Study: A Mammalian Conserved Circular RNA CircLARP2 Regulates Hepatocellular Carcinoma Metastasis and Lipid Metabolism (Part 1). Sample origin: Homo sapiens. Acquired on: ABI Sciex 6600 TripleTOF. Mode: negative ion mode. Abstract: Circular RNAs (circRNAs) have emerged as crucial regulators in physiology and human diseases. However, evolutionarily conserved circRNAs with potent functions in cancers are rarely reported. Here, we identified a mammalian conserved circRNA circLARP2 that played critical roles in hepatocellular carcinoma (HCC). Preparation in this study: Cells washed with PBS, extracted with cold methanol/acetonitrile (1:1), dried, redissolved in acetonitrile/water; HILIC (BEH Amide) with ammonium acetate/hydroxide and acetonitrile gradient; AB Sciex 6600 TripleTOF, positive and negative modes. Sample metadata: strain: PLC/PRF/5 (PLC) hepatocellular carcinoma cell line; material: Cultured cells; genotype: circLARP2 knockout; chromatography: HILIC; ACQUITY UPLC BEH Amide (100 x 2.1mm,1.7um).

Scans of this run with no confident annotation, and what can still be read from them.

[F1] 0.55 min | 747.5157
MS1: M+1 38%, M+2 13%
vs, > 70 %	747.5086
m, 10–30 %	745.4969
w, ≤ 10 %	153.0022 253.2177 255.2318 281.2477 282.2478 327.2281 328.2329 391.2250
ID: Ion formula C40H76O10P-; adduct and structure open.
Peaks:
  153.0022 = C3H5O7-
  253.2177 = C16H29O2-
  255.2318 = C16H31O2-
  281.2477 = C18H33O2-
  327.2281 = C15H36O5P-
  747.5086 = C40H76O10P- (precursor)

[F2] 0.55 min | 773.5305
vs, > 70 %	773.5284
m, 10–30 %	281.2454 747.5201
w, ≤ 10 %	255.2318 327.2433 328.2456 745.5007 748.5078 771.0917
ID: A weak lead: PE O-40:8, C45H76NO7P, [M-H]-. The selected precursor is its M+1 isotope peak.

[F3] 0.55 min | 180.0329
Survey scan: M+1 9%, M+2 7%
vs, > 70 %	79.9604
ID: Ion formula C5H10NO4S-; adduct and structure open. A better scan would help confirm this. Much of the strong signal is not assigned to this ion.

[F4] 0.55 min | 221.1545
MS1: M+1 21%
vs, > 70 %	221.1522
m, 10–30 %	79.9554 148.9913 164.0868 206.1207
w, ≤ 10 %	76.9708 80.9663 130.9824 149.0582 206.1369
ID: Ion formula probably C12H22NaO2-. Another ion of the same compound would help confirm this.

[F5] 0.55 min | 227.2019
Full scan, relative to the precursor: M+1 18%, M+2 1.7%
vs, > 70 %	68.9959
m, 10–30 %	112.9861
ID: Likely formula C14H28O2 ([M-H]-, ion C14H27O2-). Much of the strong signal is not assigned to this ion.

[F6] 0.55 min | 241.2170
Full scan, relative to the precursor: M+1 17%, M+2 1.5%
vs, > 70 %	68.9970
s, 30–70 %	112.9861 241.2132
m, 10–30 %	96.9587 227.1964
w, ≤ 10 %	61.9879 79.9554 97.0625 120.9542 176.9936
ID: Ion formula probably C15H29O2-. A better scan would help confirm this.

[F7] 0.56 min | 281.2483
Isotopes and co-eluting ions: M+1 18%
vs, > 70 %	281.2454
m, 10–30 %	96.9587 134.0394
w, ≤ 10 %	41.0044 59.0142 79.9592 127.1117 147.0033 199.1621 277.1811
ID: Ion formula C18H33O2-; adduct and structure open. A better scan would help confirm this.

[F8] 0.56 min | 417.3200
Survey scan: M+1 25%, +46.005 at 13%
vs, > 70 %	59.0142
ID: Ion formula C23H45O6-; adduct and structure open. A better scan would help confirm this.
Peaks:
  59.0142 = C2H3O2-

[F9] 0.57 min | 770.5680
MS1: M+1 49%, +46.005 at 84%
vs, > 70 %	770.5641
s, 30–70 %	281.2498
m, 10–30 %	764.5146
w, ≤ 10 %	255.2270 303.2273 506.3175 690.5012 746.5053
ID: Likely formula C43H82NO8P ([M-H]-, ion C43H81NO8P-). Likely class: Glycerophospholipids.
Peaks:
  281.2498 = C18H33O2-
  690.5012 = C37H73NO8P- (C6H8 lost)
  770.5641 = C43H81NO8P- (precursor)

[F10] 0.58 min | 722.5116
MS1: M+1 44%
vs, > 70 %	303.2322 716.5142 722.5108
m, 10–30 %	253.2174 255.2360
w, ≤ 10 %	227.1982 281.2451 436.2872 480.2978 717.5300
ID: Ion formula C41H73NO7P-; adduct and structure open.

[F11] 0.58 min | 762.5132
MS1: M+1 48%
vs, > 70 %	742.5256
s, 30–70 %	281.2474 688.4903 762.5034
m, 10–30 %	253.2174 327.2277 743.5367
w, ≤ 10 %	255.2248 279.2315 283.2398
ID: Ion formula C43H73NO8P-; adduct and structure open. A better scan would help confirm this.

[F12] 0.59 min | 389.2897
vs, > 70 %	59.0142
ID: Ion formula probably C21H41O6-. A better scan would help confirm this.
Peaks:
  59.0142 = C2H3O2-

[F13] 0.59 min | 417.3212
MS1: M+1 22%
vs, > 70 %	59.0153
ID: Ion formula C23H45O6-; adduct and structure open. A better scan would help confirm this.
Peaks:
  59.0153 = C2H3O2-

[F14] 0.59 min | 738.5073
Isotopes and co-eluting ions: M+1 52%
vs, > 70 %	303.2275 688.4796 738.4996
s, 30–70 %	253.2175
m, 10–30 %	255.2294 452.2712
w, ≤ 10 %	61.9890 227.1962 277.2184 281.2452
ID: Likely formula C41H74NO8P ([M-H]-, ion C41H73NO8P-). Likely class: Glycerophospholipids.
Peaks:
  253.2175 = C16H29O2-
  277.2184 = C18H29O2-
  738.4996 = C41H73NO8P- (precursor)

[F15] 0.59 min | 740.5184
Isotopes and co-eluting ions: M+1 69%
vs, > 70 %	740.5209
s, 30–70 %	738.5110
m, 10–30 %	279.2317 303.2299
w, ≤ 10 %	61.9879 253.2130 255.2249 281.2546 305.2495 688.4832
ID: Ion formula C41H75NO8P-; adduct and structure open. Likely class: Glycerophospholipids. A better scan would help confirm this.
Peaks:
  279.2317 = C18H31O2-
  303.2299 = C20H31O2-
  305.2495 = C20H33O2-
  740.5209 = C41H75NO8P- (precursor)
